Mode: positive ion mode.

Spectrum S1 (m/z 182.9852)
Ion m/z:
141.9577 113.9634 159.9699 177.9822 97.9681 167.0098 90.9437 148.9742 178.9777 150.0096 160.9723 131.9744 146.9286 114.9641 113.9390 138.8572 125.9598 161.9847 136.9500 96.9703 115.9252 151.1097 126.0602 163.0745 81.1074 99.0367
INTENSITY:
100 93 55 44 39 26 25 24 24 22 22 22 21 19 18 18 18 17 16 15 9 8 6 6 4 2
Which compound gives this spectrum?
Likely inorganic or metal-containing ion. A better scan would help confirm this. (p = 0.78). Observed at 0.8 min.

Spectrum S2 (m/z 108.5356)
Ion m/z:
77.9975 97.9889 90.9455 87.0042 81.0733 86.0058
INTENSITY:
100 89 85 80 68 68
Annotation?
Likely inorganic or metal-containing ion. A better scan would help confirm this. (p = 0.74). Observed at 1.4 min.

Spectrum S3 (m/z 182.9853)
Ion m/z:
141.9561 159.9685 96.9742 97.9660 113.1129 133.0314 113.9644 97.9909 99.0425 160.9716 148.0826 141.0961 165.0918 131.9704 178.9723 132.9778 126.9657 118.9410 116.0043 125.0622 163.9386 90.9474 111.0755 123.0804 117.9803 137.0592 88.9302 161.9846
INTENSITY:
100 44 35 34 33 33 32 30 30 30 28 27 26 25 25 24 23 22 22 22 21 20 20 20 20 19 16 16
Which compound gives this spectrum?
Likely inorganic or metal-containing ion. A better scan would help confirm this. (p = 0.78). Observed at 2.0 min.

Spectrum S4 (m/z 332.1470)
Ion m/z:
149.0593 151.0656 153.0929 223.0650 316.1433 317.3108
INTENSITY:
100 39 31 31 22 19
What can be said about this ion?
The ion is C18H22NO5+. A better scan would help confirm this. Much of the strong signal is not assigned to this ion. Observed at 0.9 min.

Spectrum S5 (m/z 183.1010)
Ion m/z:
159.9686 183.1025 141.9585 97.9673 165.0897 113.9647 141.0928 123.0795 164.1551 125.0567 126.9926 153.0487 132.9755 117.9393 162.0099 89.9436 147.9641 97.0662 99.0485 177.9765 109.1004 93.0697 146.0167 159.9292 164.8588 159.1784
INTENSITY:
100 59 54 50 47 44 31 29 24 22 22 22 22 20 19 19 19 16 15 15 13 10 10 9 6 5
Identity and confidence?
The ion is C10H15O3+. A better scan would help confirm this. Much of the strong signal is not assigned to this ion. Observed at 2.1 min.

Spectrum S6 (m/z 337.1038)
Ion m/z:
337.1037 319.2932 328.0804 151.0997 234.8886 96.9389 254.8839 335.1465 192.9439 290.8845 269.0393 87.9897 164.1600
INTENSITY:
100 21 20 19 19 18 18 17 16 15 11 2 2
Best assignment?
Tentative composition C18H18NaO5+. This ion alone may not settle the call. Much of the strong signal is not assigned to this ion. Observed at 1.8 min.

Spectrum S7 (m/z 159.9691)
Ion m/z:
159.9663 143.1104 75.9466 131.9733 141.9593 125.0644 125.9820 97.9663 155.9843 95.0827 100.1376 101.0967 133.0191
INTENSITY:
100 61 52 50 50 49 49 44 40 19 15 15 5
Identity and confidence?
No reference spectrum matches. No confident formula. Neutral losses: H2O to 141.9593, CO to 131.9733, H2S to 125.9820. Observed at 1.5 min.

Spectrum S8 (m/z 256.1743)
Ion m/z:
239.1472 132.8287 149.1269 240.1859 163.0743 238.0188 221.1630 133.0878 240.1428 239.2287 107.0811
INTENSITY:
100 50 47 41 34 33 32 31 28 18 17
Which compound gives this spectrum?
The ion is C10H26NO6+. A better scan would help confirm this. Observed at 1.9 min.

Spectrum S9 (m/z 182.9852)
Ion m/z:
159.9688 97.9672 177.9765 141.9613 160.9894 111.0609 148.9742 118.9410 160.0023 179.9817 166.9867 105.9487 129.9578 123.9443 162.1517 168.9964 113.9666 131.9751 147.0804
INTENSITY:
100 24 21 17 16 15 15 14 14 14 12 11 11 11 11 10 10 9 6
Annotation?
Likely inorganic or metal-containing ion. A better scan would help confirm this. (p = 0.78). Observed at 0.9 min.

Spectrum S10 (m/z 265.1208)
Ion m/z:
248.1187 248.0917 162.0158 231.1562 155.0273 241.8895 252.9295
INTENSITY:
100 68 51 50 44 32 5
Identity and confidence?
Tentative composition C10H21N2O4S+. A better scan would help confirm this. Observed at 1.0 min.

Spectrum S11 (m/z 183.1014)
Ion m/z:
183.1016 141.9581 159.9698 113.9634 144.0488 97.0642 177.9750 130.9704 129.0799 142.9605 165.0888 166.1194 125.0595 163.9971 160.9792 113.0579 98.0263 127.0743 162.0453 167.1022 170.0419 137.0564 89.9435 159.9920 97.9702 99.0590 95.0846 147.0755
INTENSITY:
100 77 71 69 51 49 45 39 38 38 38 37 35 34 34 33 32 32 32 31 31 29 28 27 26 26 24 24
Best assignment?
Tentative composition C10H15O3+. Much of the strong signal is not assigned to this ion. Observed at 2.1 min.

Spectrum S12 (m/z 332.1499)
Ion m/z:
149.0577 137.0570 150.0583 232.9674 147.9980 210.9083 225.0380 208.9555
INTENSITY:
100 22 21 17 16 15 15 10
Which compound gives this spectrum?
Tentative composition C18H22NO5+. A better scan would help confirm this. Much of the strong signal is not assigned to this ion. Observed at 1.0 min.

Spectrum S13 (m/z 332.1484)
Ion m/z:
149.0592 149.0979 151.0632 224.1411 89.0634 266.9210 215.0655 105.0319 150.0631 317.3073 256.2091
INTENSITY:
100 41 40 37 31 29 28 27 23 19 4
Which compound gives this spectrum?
The ion is C18H22NO5+. A better scan would help confirm this. Observed at 1.4 min.

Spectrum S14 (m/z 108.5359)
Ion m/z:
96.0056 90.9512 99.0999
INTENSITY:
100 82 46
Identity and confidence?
Likely inorganic or metal-containing ion. A better scan would help confirm this. (p = 0.78). Observed at 1.4 min.

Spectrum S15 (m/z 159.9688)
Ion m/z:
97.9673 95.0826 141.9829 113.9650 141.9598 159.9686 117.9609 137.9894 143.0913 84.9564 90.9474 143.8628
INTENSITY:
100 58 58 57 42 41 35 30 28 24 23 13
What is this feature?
Tentative composition C4H2NO4S+. A better scan would help confirm this. Much of the strong signal is not assigned to this ion. Observed at 1.4 min.

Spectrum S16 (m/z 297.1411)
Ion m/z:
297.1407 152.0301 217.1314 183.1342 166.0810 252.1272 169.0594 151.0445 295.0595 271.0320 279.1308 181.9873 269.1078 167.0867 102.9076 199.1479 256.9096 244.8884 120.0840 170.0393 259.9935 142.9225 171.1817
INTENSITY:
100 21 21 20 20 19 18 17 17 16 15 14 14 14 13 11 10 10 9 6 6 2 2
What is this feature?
Tentative composition C12H22N2NaO5+. A better scan would help confirm this. Observed at 2.0 min.

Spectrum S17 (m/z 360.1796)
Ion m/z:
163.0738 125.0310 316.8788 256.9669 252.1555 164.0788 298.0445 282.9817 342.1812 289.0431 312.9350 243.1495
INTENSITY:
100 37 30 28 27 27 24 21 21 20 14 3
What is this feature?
Tentative composition C20H26NO5+. A better scan would help confirm this. Much of the strong signal is not assigned to this ion. Observed at 1.2 min.

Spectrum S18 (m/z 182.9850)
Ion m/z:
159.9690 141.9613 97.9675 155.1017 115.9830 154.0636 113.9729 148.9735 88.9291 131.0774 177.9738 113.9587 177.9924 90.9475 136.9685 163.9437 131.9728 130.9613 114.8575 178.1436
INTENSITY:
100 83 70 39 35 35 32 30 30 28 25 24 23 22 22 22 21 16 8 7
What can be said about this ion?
Likely inorganic or metal-containing ion. A better scan would help confirm this. (p = 0.78). Observed at 0.8 min.

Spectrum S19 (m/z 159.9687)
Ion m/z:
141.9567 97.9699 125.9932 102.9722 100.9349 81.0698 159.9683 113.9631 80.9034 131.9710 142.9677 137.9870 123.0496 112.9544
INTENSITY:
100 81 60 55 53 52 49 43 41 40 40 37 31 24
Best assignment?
Tentative composition C4H2NO4S+. A better scan would help confirm this. Observed at 0.9 min.

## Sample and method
Species: Homo sapiens
MS platform: maXis
Material: skin swab, Armpit
Clinical group: healthy
Treatment: personal products resumed
Time: week 8
Method: C18 positive ESI, maXis Q-TOF
Dataset: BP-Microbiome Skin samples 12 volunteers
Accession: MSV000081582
